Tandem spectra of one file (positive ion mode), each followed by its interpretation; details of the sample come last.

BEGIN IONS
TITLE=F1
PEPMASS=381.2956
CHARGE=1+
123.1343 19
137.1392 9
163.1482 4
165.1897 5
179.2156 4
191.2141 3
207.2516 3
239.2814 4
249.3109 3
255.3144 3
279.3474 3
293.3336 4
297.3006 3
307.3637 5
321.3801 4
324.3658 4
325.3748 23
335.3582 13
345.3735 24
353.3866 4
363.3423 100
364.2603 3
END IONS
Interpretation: Best ion formula, uncertain: C21H42NaO4+. This scan alone may not settle the call. tR 1896 s.

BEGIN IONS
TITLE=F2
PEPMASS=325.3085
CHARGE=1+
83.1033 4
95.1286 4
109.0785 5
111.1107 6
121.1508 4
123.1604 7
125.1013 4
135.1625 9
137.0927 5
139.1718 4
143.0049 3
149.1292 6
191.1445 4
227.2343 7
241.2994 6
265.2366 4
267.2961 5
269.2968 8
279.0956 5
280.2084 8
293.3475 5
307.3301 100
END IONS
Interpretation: The ion is C21H41O2+. This scan alone may not settle the call. tR 1931 s.

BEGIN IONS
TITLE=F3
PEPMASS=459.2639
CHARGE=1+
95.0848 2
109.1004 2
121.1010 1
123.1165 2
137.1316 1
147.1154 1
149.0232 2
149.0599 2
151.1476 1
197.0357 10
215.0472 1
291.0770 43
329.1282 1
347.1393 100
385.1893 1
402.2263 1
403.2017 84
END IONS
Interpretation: Best ion formula, uncertain: C27H40O4P+. Estimated probability 0.54. tR 1906 s.
Annotated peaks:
- m/z 197.0357 C9H10O3P+
- m/z 291.0770 C15H16O4P+
- m/z 347.1393 C19H24O4P+
- m/z 403.2017 C23H32O4P+ (loss of C4H8)

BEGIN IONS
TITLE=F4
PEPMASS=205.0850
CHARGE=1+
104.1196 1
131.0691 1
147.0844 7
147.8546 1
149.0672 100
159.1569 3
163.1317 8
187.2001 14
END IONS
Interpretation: Best ion formula, uncertain: C12H13O3+. This scan alone may not settle the call. Much of the strong signal is not assigned to this ion. tR 1943 s.

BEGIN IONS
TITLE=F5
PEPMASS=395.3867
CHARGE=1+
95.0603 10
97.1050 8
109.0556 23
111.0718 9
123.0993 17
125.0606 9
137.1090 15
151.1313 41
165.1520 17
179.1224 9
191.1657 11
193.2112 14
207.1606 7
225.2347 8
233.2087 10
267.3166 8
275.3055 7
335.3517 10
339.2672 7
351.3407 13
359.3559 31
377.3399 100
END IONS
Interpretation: The ion is C26H51O2+. This scan alone may not settle the call. Much of the strong signal is not assigned to this ion. tR 1950 s.

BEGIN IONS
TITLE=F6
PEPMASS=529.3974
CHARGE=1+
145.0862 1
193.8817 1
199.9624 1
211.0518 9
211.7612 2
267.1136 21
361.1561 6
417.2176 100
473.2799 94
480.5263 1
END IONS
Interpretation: The ion is C32H53N2O4+. This ion alone may not settle the call. Much of the strong signal is not assigned to this ion. tR 1895 s.

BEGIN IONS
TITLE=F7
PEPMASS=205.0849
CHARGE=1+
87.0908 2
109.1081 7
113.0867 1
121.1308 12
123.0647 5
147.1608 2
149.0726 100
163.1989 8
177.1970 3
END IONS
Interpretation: Best ion formula, uncertain: C12H13O3+. This scan alone may not settle the call. Much of the strong signal is not assigned to this ion. tR 1883 s.

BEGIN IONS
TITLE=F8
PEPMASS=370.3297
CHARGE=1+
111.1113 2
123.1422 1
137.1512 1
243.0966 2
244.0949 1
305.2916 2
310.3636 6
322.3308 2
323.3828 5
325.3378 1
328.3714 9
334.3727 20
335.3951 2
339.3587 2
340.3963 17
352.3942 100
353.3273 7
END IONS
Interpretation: Best ion formula, uncertain: C22H44NO3+. Much of the strong signal is not assigned to this ion. tR 1938 s.

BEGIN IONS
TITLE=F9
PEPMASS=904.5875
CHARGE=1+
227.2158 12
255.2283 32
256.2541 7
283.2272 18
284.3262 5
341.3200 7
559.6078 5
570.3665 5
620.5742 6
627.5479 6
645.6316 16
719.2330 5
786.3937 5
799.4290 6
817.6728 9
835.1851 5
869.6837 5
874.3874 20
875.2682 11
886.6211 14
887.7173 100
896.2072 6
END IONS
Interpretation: Best ion formula, uncertain: C47H87NO13P+. Much of the strong signal is not assigned to this ion. tR 1917 s.

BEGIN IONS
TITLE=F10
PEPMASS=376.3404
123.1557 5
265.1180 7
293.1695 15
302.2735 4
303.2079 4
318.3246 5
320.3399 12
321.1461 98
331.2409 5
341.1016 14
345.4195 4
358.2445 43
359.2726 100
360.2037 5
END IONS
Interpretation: Best ion formula, uncertain: C21H46NO4+. This scan alone may not settle the call. tR 1911 s.

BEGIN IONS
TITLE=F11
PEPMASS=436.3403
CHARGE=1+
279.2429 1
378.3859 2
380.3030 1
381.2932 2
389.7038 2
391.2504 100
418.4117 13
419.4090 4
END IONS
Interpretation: Best ion formula, uncertain: C26H46NO4+. This scan alone may not settle the call. Much of the strong signal is not assigned to this ion. tR 1924 s.

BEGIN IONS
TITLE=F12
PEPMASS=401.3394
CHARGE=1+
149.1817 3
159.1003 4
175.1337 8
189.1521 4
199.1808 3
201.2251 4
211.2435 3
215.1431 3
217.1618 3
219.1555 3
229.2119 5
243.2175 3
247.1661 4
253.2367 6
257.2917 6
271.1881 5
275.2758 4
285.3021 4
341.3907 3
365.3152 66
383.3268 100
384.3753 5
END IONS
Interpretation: Ion C27H45O2+, likely [M+H]+ of C27H44O2; structure open. tR 1934 s.

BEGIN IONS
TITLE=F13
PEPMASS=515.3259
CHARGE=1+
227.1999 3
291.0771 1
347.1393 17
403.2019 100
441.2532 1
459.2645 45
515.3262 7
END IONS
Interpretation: Ion C31H48O4P+, likely [M+H]+ of C31H47O4P; structure open. Estimated probability 0.85. tR 1941 s.
Annotated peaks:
- m/z 347.1393 C19H24O4P+
- m/z 403.2019 C23H32O4P+
- m/z 459.2645 C27H40O4P+ (loss of C4H8)
- m/z 515.3262 C31H48O4P+ (precursor)

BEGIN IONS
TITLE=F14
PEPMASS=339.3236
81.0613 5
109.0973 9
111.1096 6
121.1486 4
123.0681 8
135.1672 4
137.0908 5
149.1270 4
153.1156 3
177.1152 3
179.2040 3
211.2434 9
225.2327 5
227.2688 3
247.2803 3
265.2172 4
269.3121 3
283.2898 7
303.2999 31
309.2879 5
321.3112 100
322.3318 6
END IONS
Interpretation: Best ion formula, uncertain: C22H43O2+. tR 1889 s.

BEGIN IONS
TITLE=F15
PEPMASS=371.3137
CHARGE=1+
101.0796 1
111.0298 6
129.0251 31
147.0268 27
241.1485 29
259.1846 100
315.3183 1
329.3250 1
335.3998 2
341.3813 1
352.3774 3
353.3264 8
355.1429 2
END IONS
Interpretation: The ion is C22H43O4+. This scan alone may not settle the call. Much of the strong signal is not assigned to this ion. tR 1902 s.

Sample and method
Species: Homo sapiens
Mass spectrometer: LTQ Orbitrap Velos
Preparation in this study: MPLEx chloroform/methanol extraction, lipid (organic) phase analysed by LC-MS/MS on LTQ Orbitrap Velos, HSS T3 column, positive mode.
Time: 24 h
Extract: MPLEx chloroform phase (lipids)
Method: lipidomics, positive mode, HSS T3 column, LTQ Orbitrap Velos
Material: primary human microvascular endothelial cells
Treatment: icMERS-CoV infection
Dataset: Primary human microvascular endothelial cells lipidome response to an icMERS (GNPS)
Tags: omics, lipidomics, MERS-CoV
